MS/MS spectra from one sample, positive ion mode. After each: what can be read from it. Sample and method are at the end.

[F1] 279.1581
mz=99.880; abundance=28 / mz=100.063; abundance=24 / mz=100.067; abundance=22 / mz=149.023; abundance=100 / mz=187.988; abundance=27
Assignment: C16H23O4+; most likely C16H22O4 as [M+H]+. No structure assigned. Observed at 4 s.

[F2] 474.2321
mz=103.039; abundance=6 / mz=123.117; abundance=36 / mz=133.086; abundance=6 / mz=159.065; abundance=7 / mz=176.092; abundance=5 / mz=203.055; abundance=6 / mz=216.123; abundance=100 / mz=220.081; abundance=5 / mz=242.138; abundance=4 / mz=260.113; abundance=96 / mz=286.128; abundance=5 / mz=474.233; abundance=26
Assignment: Best ion formula, uncertain: C22H36NO10+. Observed at 180 s.
Annotated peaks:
- 474.233 C22H36NO10+ precursor
- 286.128 C13H20NO6+
- 260.113 C11H18NO6+
- 242.138 C12H20NO4+
- 220.081 C8H14NO6+
- 216.123 C10H18NO4+
- 203.055 C8H11O6+
- 176.092 C7H14NO4+
- 159.065 C7H11O4+
- 133.086 C6H13O3+
- 123.117 C9H15+
- 103.039 C4H7O3+

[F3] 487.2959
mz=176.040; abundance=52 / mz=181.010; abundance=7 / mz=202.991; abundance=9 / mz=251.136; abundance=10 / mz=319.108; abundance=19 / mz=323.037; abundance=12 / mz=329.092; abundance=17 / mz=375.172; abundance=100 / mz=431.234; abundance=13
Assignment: Tentatively CC(C)(C)c1cc2c(c(C(C)(C)C)c1)OP(=O)(O)Oc1c(cc(C(C)(C)C)cc1C(C)(C)C)C2 (C29H43O4P, [M+H]+). Observed at 193 s.
Possible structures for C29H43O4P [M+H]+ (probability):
- CC(C)(C)c1cc2c(c(C(C)(C)C)c1)OP(=O)(O)Oc1c(cc(C(C)(C)C)cc1C(C)(C)C)C2 59%
- other 41%
Annotated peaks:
- 431.234 C25H36O4P+
- 375.172 C21H28O4P+
- 319.108 C17H20O4P+

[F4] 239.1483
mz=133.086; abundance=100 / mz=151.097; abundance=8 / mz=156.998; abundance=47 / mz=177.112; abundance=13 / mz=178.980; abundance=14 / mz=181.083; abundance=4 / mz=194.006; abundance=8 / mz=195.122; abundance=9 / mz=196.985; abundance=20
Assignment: [M+H]+ of C10H22O6, probably pentaethylene glycol, OCCOCCOCCOCCOCCO. Likely class: Organooxygen compounds. Observed at 195 s.
Possible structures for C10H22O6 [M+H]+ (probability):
- pentaethylene glycol, OCCOCCOCCOCCOCCO 81%
- other 19%
Annotated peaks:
- 195.122 C8H19O5+
- 177.112 C8H17O4+ (piece *CCOCCOCCOCCO)
- 151.097 C6H15O4+ (piece *OCCOCCOCCO)
- 133.086 C6H13O3+ (piece *CCOCCOCCO)

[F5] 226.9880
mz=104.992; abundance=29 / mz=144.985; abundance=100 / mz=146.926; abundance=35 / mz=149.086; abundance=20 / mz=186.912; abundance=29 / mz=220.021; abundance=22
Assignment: Reads as inorganic or metal-containing ion. Observed at 204 s.

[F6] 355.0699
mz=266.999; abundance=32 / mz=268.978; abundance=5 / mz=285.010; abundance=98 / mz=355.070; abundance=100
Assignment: Reads as siloxane background ion. Observed at 220 s.

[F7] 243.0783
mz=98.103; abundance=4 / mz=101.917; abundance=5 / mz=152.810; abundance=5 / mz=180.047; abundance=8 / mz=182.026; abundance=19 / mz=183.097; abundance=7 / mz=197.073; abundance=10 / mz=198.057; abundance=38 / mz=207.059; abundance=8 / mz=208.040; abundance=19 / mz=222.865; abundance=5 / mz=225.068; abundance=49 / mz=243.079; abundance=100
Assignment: Mass differences fit H2O to 225.068, 2 H2O to 207.059, CH3NO to 198.057, CH2O2 to 197.073. Ranked ion formulas (unconfirmed): C10H15N2O3S+ (score 0.40, explains 62%). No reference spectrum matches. Observed at 236 s.

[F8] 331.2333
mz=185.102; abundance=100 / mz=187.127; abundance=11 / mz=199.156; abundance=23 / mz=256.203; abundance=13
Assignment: Mass differences fit C2H5NO2 to 256.203. Ranked ion formulas (unconfirmed): C15H31N4O4+ (score 0.35, explains 77%). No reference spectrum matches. Observed at 239 s.

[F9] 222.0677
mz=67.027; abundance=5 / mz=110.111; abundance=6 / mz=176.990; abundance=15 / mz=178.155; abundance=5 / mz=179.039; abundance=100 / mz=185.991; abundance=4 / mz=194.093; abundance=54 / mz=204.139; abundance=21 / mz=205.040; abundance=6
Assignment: The ion is C12H13ClNO+. A better scan would help confirm this. Some main peaks are unassigned, so the spectrum may be mixed. Observed at 240 s.

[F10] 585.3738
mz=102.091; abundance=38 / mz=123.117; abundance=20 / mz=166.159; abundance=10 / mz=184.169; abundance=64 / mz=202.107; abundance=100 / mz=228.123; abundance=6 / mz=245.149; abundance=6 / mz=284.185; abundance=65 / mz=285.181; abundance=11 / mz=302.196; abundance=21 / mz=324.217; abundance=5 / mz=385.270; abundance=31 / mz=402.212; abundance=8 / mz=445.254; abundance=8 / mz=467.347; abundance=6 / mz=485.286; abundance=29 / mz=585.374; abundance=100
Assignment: Best ion formula, uncertain: C30H53N2O9+. Observed at 240 s.
Annotated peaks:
- 585.374 C30H53N2O9+ precursor
- 485.286 C24H41N2O8+
- 467.347 C26H47N2O5+
- 445.254 C21H37N2O8+
- 402.212 C19H32NO8+
- 385.270 C20H37N2O5+
- 324.217 C18H30NO4+
- 302.196 C15H28NO5+
- 285.181 C14H25N2O4+
- 284.185 C15H26NO4+
- 245.149 C11H21N2O4+
- 228.123 C11H18NO4+
- 202.107 C9H16NO4+
- 184.169 C11H22NO+
- 166.159 C11H20N+
- 123.117 C9H15+
- 102.091 C5H12NO+

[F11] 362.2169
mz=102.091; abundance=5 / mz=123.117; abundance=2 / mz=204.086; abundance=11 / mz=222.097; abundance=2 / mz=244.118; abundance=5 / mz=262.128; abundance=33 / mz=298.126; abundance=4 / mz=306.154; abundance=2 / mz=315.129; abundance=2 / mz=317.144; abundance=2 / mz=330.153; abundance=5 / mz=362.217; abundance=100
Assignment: Ranked ion formulas (unconfirmed): C17H32NO7+ (score 0.81, explains 70%). If right, neutral C17H31NO7, [M+H]+. If C17H32NO7+: fragments: 306.154 C13H24NO7+, 262.128 C11H20NO6+, 244.118 C11H18NO5+, 222.097 C8H16NO6+, 204.086 C8H14NO5+, 123.117 C9H15+, 102.091 C5H12NO+. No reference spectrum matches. Observed at 246 s.

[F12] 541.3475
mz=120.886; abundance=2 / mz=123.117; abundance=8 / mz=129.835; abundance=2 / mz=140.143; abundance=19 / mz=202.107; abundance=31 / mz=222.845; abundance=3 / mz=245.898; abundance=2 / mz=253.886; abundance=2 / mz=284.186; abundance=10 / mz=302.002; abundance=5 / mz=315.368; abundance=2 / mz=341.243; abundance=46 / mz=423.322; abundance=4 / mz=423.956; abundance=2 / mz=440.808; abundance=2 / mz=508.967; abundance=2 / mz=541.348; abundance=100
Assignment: Best ion formula, uncertain: C28H49N2O8+. Observed at 250 s.
Annotated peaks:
- 541.348 C28H49N2O8+ precursor
- 423.322 C24H43N2O4+
- 341.243 C18H33N2O4+
- 284.186 C15H26NO4+
- 202.107 C9H16NO4+
- 140.143 C9H18N+
- 123.117 C9H15+

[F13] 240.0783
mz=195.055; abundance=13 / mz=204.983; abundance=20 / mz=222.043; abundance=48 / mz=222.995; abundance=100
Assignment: The ion is C12H15ClNO2+. A better scan would help confirm this. Some main peaks are unassigned, so the spectrum may be mixed. Observed at 253 s.

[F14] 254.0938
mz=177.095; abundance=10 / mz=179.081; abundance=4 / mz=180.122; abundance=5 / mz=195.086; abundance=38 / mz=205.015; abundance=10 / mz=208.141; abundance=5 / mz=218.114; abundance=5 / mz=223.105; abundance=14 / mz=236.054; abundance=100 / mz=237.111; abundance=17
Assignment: The ion is C13H17ClNO2+. A better scan would help confirm this. Some main peaks are unassigned, so the spectrum may be mixed. Observed at 255 s.

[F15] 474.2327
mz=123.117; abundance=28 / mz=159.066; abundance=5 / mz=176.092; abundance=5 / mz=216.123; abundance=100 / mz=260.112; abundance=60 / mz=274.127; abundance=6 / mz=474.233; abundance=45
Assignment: Best ion formula, uncertain: C22H36NO10+. Observed at 256 s.
Annotated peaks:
- 474.233 C22H36NO10+ precursor
- 274.127 C12H20NO6+
- 260.112 C11H18NO6+
- 216.123 C10H18NO4+
- 176.092 C7H14NO4+
- 159.066 C7H11O4+
- 123.117 C9H15+

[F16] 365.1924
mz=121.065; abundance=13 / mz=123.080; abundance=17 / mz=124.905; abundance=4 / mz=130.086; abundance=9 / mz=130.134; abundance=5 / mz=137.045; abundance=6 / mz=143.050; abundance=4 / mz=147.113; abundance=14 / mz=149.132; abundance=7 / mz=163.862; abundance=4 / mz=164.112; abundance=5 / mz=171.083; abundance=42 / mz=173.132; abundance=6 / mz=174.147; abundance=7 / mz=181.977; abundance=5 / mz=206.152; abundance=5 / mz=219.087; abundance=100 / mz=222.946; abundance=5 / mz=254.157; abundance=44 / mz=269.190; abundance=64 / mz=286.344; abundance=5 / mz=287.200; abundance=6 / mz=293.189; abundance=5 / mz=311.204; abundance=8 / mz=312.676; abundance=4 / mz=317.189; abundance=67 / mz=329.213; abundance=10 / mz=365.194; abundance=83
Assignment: Mass differences fit CH4S to 317.189. Small ions: 173.132 C13H17+, 149.132 C11H17+, 147.113 C6H15N2O2+. No confident formula. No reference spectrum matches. Observed at 265 s.

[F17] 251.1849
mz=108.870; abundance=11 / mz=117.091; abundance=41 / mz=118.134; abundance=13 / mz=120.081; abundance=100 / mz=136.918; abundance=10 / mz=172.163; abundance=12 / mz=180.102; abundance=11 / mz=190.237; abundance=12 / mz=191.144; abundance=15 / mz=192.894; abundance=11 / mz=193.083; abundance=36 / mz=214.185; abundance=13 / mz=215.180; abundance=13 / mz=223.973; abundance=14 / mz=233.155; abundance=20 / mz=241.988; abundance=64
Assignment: Small ions: 120.081 C8H10N+, 118.134 C5H16N3+. Commonly read as 120.081 (phenylalanine immonium), though other structures fit. No confident formula. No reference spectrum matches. Observed at 272 s.

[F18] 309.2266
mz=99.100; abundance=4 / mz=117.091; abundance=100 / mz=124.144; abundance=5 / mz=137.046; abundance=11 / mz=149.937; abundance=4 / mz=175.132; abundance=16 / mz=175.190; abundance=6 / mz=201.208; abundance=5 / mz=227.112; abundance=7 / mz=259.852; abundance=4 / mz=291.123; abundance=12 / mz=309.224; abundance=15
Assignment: [M+H]+ of C15H32O6, probably PPG (5), CC(O)COC(C)COC(C)COC(C)COC(C)CO. Likely class: Organooxygen compounds. Observed at 273 s.
Possible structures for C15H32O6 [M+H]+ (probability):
- PPG (5), CC(O)COC(C)COC(C)COC(C)COC(C)CO 72%
- other 28%
Annotated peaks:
- 309.224 C15H33O6+ precursor
- 175.132 C9H19O3+
- 117.091 C6H13O2+

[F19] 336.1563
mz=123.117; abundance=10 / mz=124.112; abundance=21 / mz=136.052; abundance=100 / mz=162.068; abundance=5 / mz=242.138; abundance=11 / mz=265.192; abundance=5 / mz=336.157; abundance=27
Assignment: Small ions: 124.112 C8H14N+, 123.117 C9H15+. No confident formula. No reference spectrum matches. Observed at 276 s.

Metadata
Source: Papio anubis
Instrument: LTQ Orbitrap Velos (Thermo Scientific)
Preparation in this study: Lipid extraction from fetal left ventricle tissue; nanoACQUITY UPLC HSS T3 reverse-phase column, positive ESI, LTQ Orbitrap Velos, m/z 200-2000.
Material: fetal cardiac tissue
Title: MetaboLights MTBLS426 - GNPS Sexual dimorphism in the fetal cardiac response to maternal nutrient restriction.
Tags: Papio anubis
